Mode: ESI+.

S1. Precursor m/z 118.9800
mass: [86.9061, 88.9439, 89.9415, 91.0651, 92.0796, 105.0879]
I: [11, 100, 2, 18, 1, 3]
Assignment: Likely inorganic or metal-containing ion. Confidence 0.65. Retention time: 10.7 min.

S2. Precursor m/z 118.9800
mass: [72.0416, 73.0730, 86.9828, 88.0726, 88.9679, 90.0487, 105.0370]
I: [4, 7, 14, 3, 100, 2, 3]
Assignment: Likely inorganic or metal-containing ion. This scan alone may not settle the call. Confidence 0.78. Retention time: 10.6 min.

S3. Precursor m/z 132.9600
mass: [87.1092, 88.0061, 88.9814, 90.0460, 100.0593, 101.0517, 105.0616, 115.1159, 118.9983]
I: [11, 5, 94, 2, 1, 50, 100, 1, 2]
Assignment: Likely inorganic or metal-containing ion. This scan alone may not settle the call. Confidence 0.78. Retention time: 10.7 min.

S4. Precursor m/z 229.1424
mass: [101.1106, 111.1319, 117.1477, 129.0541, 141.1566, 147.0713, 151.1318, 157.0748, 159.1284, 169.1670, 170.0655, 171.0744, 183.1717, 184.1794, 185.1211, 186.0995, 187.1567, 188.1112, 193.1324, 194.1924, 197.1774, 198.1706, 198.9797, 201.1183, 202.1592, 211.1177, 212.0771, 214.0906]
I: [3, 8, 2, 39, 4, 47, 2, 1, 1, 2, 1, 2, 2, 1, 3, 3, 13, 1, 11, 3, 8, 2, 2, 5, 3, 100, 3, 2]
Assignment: Ion formula probably C12H21O4+. This scan alone may not settle the call. Some main peaks are unassigned, so the spectrum may be mixed. Retention time: 10.7 min.

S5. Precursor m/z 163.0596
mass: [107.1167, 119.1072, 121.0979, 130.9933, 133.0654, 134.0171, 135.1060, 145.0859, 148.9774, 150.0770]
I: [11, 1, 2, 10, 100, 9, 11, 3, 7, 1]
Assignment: Ion formula probably C6H11O5+. This scan alone may not settle the call. Some main peaks are unassigned, so the spectrum may be mixed. Retention time: 10.6 min.

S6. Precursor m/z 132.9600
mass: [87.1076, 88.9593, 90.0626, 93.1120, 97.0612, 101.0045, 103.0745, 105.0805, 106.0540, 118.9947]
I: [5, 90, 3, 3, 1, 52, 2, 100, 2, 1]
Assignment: Likely inorganic or metal-containing ion. This scan alone may not settle the call. Confidence 0.78. Retention time: 10.7 min.

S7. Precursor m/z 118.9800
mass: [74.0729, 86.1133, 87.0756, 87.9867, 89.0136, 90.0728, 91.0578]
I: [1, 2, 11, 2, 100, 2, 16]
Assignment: Likely inorganic or metal-containing ion. This scan alone may not settle the call. Confidence 0.78. Retention time: 10.7 min.

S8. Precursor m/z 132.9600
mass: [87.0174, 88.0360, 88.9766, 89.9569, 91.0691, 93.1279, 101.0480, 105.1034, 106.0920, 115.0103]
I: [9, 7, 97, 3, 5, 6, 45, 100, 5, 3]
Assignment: Likely inorganic or metal-containing ion. This scan alone may not settle the call. Confidence 0.78. Retention time: 10.6 min.

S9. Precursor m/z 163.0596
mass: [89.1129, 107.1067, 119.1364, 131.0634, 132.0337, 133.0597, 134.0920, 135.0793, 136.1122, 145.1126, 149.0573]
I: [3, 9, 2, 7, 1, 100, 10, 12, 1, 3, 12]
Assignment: Ion formula probably C6H11O5+. This scan alone may not settle the call. Some main peaks are unassigned, so the spectrum may be mixed. Retention time: 10.7 min.

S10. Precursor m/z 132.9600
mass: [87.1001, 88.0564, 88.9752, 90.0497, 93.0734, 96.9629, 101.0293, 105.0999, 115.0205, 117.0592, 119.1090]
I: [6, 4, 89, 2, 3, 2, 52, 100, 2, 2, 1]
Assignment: Likely inorganic or metal-containing ion. This scan alone may not settle the call. Confidence 0.78. Retention time: 10.7 min.

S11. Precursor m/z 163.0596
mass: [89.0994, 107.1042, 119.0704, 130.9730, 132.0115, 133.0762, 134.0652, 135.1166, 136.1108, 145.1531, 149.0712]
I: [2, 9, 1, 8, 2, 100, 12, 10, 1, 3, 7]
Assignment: Ion formula probably C6H11O5+. This scan alone may not settle the call. Some main peaks are unassigned, so the spectrum may be mixed. Retention time: 10.7 min.

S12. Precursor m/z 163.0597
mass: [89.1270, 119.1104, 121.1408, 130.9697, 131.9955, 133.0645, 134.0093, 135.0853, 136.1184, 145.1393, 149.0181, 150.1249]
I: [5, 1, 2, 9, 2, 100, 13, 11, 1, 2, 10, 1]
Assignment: Ion formula probably C6H11O5+. This scan alone may not settle the call. Some main peaks are unassigned, so the spectrum may be mixed. Retention time: 10.7 min.

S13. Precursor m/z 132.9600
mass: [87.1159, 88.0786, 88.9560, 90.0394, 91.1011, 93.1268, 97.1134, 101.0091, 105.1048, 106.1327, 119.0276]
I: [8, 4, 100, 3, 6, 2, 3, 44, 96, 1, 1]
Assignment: Likely inorganic or metal-containing ion. This scan alone may not settle the call. Confidence 0.78. Retention time: 10.7 min.

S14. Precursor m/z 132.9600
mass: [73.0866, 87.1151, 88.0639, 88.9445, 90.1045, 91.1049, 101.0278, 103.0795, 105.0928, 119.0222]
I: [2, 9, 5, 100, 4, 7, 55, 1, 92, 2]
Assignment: Likely inorganic or metal-containing ion. This scan alone may not settle the call. Confidence 0.78. Retention time: 10.6 min.

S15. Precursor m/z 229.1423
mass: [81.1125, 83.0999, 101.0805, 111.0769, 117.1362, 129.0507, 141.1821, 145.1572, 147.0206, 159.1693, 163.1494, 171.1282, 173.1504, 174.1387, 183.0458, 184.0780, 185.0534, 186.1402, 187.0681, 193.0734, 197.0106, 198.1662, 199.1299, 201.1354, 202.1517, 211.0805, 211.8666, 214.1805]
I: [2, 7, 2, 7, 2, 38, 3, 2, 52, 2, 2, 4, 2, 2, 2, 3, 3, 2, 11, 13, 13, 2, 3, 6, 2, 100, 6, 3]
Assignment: Ion formula probably C12H21O4+. This scan alone may not settle the call. Some main peaks are unassigned, so the spectrum may be mixed. Retention time: 10.7 min.

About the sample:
Acquired on: LTQ Orbitrap Velos (Thermo Scientific)
Preparation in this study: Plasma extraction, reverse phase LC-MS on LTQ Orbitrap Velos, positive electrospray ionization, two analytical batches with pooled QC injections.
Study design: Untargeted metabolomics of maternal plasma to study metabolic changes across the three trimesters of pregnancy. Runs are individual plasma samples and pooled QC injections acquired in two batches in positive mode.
Run type: pooled QC
Study: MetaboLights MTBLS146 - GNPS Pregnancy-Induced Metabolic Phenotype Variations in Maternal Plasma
Keywords: Homo sapiens
Repository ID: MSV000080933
